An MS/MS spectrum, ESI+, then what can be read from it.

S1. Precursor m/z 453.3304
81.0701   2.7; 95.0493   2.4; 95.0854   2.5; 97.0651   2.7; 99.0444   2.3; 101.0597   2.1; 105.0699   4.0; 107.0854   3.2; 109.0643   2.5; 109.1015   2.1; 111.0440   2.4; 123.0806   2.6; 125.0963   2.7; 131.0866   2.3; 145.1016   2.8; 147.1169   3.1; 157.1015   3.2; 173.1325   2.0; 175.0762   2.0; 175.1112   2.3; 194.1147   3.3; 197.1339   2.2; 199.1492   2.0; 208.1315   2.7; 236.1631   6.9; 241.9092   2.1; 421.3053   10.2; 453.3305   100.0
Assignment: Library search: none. Formula: undetermined. By mass alone: 173.1325 C13H17+, 157.1015 C12H13+, 147.1169 C11H15+, 145.1016 C11H13+, 125.0963 C8H13O+, 123.0806 C8H11O+, 111.0440 C6H7O2+, 109.1015 C8H13+, 107.0854 C8H11+, 105.0699 C8H9+, 101.0597 C5H9O2+, 99.0444 C5H7O2+, 97.0651 C6H9O+, 95.0854 C7H11+, 95.0493 C6H7O+, 81.0701 C6H9+. Retention time: 9.1 min.

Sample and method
Source given for the study: environmental samples
Acquired on: Q Exactive
Setting: coral reef, Moorea
Extract: solid-phase extraction (PPL)
Material: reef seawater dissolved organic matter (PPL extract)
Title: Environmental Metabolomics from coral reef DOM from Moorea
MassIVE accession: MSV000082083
